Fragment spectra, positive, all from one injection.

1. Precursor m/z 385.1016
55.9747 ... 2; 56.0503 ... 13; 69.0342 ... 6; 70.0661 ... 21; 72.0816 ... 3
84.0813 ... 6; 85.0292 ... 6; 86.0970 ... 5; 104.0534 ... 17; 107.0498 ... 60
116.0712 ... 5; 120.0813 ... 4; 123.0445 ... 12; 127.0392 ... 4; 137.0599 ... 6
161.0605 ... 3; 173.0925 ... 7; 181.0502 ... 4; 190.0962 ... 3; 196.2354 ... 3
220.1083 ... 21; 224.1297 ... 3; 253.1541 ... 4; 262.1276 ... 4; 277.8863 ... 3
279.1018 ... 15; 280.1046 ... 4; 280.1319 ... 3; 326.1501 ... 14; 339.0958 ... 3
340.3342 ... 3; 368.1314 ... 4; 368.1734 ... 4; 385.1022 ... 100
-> Low-mass fragments fit 127.0392 C6H7O3+, 123.0445 C7H7O2+, 120.0813 C8H10N+, 116.0712 C5H10NO2+, 107.0498 C7H7O+, 86.0970 C5H12N+, 85.0292 C4H5O2+, 84.0813 C5H10N+, 72.0816 C4H10N+, 69.0342 C4H5O+. Retention 102 s.

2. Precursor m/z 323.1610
70.0661 ... 93 "C4H8N+"; 81.0342 ... 8 "C5H5O+"; 84.0450 ... 10 "C4H6NO+"; 84.0815 ... 10 "C5H10N+"; 85.0292 ... 18 "C4H5O2+"
99.0814 ... 8 "C6H11O+"; 107.0497 ... 47 "C7H7O+"; 108.0815 ... 9 "C7H10N+"; 116.0711 ... 70 "C5H10NO2+"; 119.0734 ... 10
121.0655 ... 100 "C8H9O+"; 124.0764 ... 7 "C7H10NO+"; 127.0392 ... 19 "C6H7O3+"; 127.0755 ... 18 "C7H11O2+"; 136.0761 ... 47 "C8H10NO+"
137.0601 ... 8 "C8H9O2+"; 140.0344 ... 8 "C6H6NO3+"; 142.0867 ... 9 "C7H12NO2+"; 145.0502 ... 8 "C6H9O4+"; 145.0859 ... 10 "C7H13O3+"
161.0717 ... 8 "C9H9N2O+"; 162.0551 ... 10 "C9H8NO2+"; 164.0707 ... 38 "C9H10NO2+"; 176.0713 ... 8 "C10H10NO2+"; 181.0977 ... 25 "C9H13N2O2+"
190.1230 ... 33 "C12H16NO+"; 193.0979 ... 7 "C10H13N2O2+"; 205.0710 ... 9; 209.0928 ... 18 "C10H13N2O3+"; 241.1341 ... 17 "C15H17N2O+"
259.1449 ... 8 "C15H19N2O2+"; 269.1298 ... 22 "C16H17N2O2+"; 287.1387 ... 19; 305.1502 ... 84; 306.1533 ... 9
323.1616 ... 74 "C16H23N2O5+ (precursor)"
-> Ion C16H23N2O5+, likely [M+H]+ of C16H22N2O5; structure open. Estimated probability 0.81. Retention 101 s.

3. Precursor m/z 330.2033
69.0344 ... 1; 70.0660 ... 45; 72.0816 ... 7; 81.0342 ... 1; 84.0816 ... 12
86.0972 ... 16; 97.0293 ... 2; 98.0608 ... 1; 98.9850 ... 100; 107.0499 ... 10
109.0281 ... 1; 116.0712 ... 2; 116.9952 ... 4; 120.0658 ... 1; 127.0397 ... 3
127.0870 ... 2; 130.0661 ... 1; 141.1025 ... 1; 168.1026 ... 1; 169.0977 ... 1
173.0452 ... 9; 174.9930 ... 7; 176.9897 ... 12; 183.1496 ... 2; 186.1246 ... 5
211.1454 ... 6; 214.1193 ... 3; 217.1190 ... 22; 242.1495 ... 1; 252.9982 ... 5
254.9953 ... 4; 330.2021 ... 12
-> The ion is C15H28N3O5+. Retention 99 s.

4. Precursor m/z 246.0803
69.0343 ... 4 "C4H5O+"; 70.0296 ... 4; 70.0660 ... 5 "C4H8N+"; 72.0816 ... 4; 81.0343 ... 10 "C5H5O+"
84.0816 ... 7 "C5H10N+"; 85.0292 ... 8 "C4H5O2+"; 86.0973 ... 36 "C5H12N+"; 88.0401 ... 22 "C3H6NO2+"; 93.0708 ... 6 "C7H9+"
97.0292 ... 10 "C5H5O2+"; 103.0549 ... 4 "C8H7+"; 107.0498 ... 24 "C7H7O+"; 108.0451 ... 8 "C6H6NO+"; 109.0291 ... 8 "C6H5O2+"
116.0711 ... 4 "C5H10NO2+"; 121.0654 ... 100 "C8H9O+"; 122.0685 ... 10; 126.0556 ... 28 "C6H8NO2+"; 127.0394 ... 13 "C6H7O3+"
132.1025 ... 22 "C6H14NO2+"; 140.0712 ... 9 "C7H10NO2+"; 141.1027 ... 29; 166.0871 ... 7 "C9H12NO2+"; 182.0642 ... 33 "C9H12NOS+"
183.0676 ... 6; 187.0873 ... 4; 187.1094 ... 4; 201.1237 ... 21; 210.0590 ... 14 "C10H12NO2S+"
212.0922 ... 7 "C10H14NO4+"; 219.0747 ... 5; 228.0694 ... 43 "C10H14NO3S+"; 228.1009 ... 5; 228.1219 ... 5
229.0722 ... 8
-> Best ion formula, uncertain: C10H16NO4S+. Estimated probability 0.51. Retention 98 s.

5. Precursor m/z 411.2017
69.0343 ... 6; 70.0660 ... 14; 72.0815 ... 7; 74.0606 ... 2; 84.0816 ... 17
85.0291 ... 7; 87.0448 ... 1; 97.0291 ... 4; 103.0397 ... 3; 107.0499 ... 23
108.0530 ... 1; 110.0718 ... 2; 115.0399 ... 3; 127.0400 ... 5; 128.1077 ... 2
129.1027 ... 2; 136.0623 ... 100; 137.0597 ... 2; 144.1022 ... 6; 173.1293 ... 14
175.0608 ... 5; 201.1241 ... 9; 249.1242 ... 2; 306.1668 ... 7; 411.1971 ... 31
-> Low-mass fragments fit 173.1293 C8H17N2O2+, 136.0623 C5H6N5+, 107.0499 C7H7O+, 85.0291 C4H5O2+, 84.0816 C5H10N+, 72.0815 C4H10N+, 69.0343 C4H5O+. Retention 100 s.

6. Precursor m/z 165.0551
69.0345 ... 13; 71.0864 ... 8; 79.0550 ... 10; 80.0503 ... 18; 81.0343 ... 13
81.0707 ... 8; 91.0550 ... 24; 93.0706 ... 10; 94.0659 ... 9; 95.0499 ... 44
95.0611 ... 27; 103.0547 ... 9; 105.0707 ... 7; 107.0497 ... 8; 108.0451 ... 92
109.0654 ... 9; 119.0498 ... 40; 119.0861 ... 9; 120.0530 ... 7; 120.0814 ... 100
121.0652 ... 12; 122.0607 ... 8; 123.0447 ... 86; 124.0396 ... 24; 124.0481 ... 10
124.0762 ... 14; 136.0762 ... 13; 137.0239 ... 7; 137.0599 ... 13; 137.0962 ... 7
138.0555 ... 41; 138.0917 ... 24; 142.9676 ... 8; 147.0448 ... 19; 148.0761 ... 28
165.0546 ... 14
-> Precursor loses H2O to 147.0448, C2H2O to 123.0447, CH2O2 to 119.0498, C2H2O3 to 91.0550. Low-mass fragments fit 124.0396 C6H6NO2+, 123.0447 C7H7O2+, 121.0652 C8H9O+, 109.0654 C7H9O+, 108.0451 C6H6NO+, 107.0497 C7H7O+, 105.0707 C8H9+, 103.0547 C8H7+, 95.0611 C5H7N2+, 95.0499 C6H7O+, 93.0706 C7H9+, 91.0550 C7H7+, 81.0707 C6H9+, 81.0343 C5H5O+, 79.0550 C6H7+. Retention 101 s.

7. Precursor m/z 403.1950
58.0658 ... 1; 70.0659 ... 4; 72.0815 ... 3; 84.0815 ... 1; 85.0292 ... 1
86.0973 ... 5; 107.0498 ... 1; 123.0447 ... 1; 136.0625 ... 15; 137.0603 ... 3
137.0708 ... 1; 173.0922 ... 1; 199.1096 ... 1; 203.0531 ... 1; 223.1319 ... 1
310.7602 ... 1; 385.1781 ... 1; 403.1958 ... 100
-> Low-mass fragments fit 136.0625 C5H6N5+, 123.0447 C7H7O2+, 107.0498 C7H7O+, 86.0973 C5H12N+, 84.0815 C5H10N+, 72.0815 C4H10N+, 70.0659 C4H8N+. Retention 102 s.

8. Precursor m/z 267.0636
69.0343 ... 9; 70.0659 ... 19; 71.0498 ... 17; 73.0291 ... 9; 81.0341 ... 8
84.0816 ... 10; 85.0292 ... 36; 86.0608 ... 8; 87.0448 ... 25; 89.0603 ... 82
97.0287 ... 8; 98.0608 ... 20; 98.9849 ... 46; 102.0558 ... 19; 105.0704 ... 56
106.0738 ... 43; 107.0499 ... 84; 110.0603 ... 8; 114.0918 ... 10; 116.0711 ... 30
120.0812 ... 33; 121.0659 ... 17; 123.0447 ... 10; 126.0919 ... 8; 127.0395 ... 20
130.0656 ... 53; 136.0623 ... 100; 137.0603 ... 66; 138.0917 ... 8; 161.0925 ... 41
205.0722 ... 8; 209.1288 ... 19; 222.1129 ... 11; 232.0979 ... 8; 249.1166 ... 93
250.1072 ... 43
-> Low-mass fragments fit 161.0925 C6H13N2O3+, 138.0917 C8H12NO+, 130.0656 C9H8N+, 127.0395 C6H7O3+, 126.0919 C7H12NO+, 123.0447 C7H7O2+, 121.0659 C8H9O+, 120.0812 C8H10N+, 116.0711 C5H10NO2+, 114.0918 C6H12NO+, 110.0603 C6H8NO+, 107.0499 C7H7O+, 105.0704 C8H9+, 102.0558 C4H8NO2+, 98.0608 C5H8NO+, 97.0287 C5H5O2+, 89.0603 C4H9O2+, 87.0448 C4H7O2+, 86.0608 C4H8NO+, 85.0292 C4H5O2+, 84.0816 C5H10N+, 81.0341 C5H5O+, 73.0291 C3H5O2+, 71.0498 C4H7O+, 70.0659 C4H8N+, 69.0343 C4H5O+. Retention 105 s.

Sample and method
Species: Cyrtopodium glutiniferum
Acquired on: Q Exactive Plus
Preparation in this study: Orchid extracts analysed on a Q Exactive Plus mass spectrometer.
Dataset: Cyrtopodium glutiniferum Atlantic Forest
